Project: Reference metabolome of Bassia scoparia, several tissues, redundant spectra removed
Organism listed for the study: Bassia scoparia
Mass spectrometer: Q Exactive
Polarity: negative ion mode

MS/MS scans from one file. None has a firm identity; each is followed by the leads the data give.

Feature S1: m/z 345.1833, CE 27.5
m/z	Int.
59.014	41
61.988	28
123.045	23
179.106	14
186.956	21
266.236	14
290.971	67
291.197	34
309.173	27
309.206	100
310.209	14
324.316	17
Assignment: Mass differences fit HCl to 309.206. Small ions: 123.045 C7H7O2-, 59.014 C2H3O2-.

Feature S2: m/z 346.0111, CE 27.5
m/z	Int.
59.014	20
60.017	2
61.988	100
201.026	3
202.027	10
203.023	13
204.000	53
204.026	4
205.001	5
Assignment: Small ions: 59.014 C2H3O2-. Formula candidates: C14H8ClF3NO4- 0.31.

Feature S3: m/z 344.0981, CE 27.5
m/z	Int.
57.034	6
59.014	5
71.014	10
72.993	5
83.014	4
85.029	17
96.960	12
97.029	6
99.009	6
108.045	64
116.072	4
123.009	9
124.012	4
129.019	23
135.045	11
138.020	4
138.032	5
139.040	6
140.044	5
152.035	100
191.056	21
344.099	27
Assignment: Formula candidates: C14H18NO9- 0.55. If right, neutral C14H19NO9, [M-H]-. Under C14H18NO9-: assigned ions: 191.056 C7H11O6-, 152.035 C7H6NO3-, 139.040 C7H7O3-, 138.020 C6H4NO3-, 135.045 C8H7O2-, 129.019 C5H5O4-, 116.072 C5H10NO2-, 108.045 C6H6NO-, 99.009 C4H3O3-, 97.029 C5H5O2-, 85.029 C4H5O2-, 72.993 C2HO3-, 71.014 C3H3O2-, 59.014 C2H3O2-, 57.034 C3H5O-.

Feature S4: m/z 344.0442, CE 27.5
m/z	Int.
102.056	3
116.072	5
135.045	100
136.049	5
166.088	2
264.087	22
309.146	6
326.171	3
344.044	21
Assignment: Mass differences fit SO3 to 264.087. Formula candidates: C13H14NO8S- 0.88. If right, neutral C13H15NO8S, [M-H]-. Under C13H14NO8S-: fragment formulas: 264.087 C13H14NO5-, 135.045 C8H7O2-, 116.072 C5H10NO2-.

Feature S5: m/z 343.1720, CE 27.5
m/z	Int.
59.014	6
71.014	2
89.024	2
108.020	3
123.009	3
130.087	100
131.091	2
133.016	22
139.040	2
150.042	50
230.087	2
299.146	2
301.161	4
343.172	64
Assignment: Small ions: 130.087 C6H12NO2-, 59.014 C2H3O2-.

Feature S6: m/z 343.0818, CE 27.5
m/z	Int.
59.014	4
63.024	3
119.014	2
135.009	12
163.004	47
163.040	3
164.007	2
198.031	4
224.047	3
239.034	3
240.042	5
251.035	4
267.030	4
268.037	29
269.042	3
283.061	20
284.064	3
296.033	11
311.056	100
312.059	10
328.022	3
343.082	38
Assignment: Ion formula probably C18H15O7-. Estimated probability 0.80.
Peak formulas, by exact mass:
343.082 C18H15O7- (precursor)
311.056 C17H11O6- loss of CH4O
283.061 C16H11O5- loss of C2H4O2
268.037 C15H8O5-•

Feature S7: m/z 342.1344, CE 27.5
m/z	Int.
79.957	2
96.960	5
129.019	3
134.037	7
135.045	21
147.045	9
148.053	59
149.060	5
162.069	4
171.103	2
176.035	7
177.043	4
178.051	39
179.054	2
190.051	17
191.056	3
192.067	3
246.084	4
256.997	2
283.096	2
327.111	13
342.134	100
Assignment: Tentatively n-feruloyl-3-methoxytyramine, COc1cc(C=CC(=O)NCCc2ccc(O)c(OC)c2)ccc1O (C19H21NO5, [M-H]-). Class: Cinnamic acids and derivatives. Estimated probability 0.53.
Peak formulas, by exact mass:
342.134 C19H20NO5- (precursor)
192.067 C10H10NO3-
190.051 C10H8NO3-
178.051 C9H8NO3-
176.035 C9H6NO3-
148.053 C9H8O2-•
147.045 C9H7O2-
135.045 C8H7O2-
134.037 C8H6O2-•
129.019 C5H5O4-
Possible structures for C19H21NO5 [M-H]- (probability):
n-feruloyl-3-methoxytyramine, COc1cc(C=CC(=O)NCCc2ccc(O)c(OC)c2)ccc1O 53%
COc1ccc(CCNC(=O)C=Cc2ccc(O)c(O)c2)cc1OC 6%
Feruloyl O-methyldopamine, COc1ccc(CCNC(=O)C=Cc2ccc(O)c(OC)c2)cc1O 4%
COc1ccc(C=CC(=O)NCCc2ccc(O)c(OC)c2)cc1O 3%
something else 34%

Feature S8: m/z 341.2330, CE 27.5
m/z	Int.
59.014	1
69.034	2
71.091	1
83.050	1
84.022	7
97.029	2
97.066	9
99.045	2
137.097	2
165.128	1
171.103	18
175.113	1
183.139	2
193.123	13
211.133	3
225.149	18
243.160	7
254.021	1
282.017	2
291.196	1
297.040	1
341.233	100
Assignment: Tentatively the lipid FA 18:2;O3 methyl ester (C19H34O5, [M-H]-). Estimated probability 0.57.
Peak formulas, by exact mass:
341.233 C19H33O5- (precursor)
243.160 C13H23O4- loss of C6H10O
225.149 C13H21O3-
211.133 C12H19O3-
193.123 C12H17O2-
183.139 C11H19O2-
175.113 C12H15O-
171.103 C9H15O3-
165.128 C11H17O-
137.097 C9H13O-
99.045 C5H7O2-
97.066 C6H9O-
97.029 C5H5O2-
83.050 C5H7O-
69.034 C4H5O-
59.014 C2H3O2-

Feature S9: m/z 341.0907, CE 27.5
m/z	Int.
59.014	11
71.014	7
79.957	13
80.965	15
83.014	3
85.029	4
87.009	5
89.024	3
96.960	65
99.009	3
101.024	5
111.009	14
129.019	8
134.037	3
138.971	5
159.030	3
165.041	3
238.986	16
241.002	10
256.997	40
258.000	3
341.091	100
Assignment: Small ions: 111.009 C5H3O3-, 101.024 C4H5O3-, 87.009 C3H3O3-, 85.029 C4H5O2-, 71.014 C3H3O2-, 59.014 C2H3O2-. Formula candidates: C12H21O9S- 0.24.

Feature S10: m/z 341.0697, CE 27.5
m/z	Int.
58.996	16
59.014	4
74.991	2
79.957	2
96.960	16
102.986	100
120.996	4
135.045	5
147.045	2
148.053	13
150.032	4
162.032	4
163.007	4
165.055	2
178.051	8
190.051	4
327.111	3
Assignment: Formula candidates: C15H17O7S- 0.42.

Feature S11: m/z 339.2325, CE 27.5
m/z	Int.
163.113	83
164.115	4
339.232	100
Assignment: Likely 2,2`-Methylenebis(6-tert-butyl-p-cresol), Cc1cc(Cc2cc(C)cc(C(C)(C)C)c2O)c(O)c(C(C)(C)C)c1 (C23H32O2, [M-H]-). Class: Benzene and substituted derivatives. Estimated probability 0.88.
Peak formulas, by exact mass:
339.232 C23H31O2- (precursor)
163.113 C11H15O- (*c1cc(C)cc(C(C)(C)C)c1O)
Possible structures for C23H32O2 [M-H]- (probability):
2,2`-Methylenebis(6-tert-butyl-p-cresol), Cc1cc(Cc2cc(C)cc(C(C)(C)C)c2O)c(O)c(C(C)(C)C)c1 88%
something else 12%

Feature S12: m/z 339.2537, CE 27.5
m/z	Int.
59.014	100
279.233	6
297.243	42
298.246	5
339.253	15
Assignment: [M-H]- of C20H36O4; a weak lead is 8-acetyloxyoctadec-9-enoic acid, CCCCCCCCC=CC(CCCCCCC(=O)O)OC(C)=O or something close to it. Class: Fatty Acyls. Estimated probability 0.52.
Peak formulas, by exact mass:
339.253 C20H35O4- (precursor)
297.243 C18H33O3- loss of C2H2O
279.233 C18H31O2- loss of C2H4O2
59.014 C2H3O2-
Possible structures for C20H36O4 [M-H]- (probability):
8-acetyloxyoctadec-9-enoic acid, CCCCCCCCC=CC(CCCCCCC(=O)O)OC(C)=O 18%
12-acetyloxyoctadec-9-enoic acid, CCCCCCC(CC=CCCCCCCCC(=O)O)OC(C)=O 14%
10-acetyloxyoctadec-8-enoic acid, CCCCCCCCC(C=CCCCCCCC(=O)O)OC(C)=O 9%
9-acetyloxyoctadec-12-enoic acid, CCCCCC=CCCC(CCCCCCCC(=O)O)OC(C)=O 6%
2-acetyloxyoctadec-9-enoic acid, CCCCCCCCC=CCCCCCCC(OC(C)=O)C(=O)O 6%
something else 47%

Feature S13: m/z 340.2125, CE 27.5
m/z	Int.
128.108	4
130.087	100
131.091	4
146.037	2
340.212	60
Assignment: Ion C18H30NO5-, likely [M-H]- of C18H31NO5; structure open. Class: Carboxylic acids and derivatives. Estimated probability 0.77.
Peak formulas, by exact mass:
340.212 C18H30NO5- (precursor)
130.087 C6H12NO2-

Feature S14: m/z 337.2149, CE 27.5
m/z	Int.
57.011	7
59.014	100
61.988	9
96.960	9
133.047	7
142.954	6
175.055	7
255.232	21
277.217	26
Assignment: Small ions: 59.014 C2H3O2-. Formula candidates: C16H34O5P- 0.35.

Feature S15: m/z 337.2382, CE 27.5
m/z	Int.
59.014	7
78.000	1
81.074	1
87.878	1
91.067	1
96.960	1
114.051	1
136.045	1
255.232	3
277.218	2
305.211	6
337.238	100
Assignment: Mass differences fit CH4O to 305.211, C2H4O2 to 277.218. Small ions: 59.014 C2H3O2-.
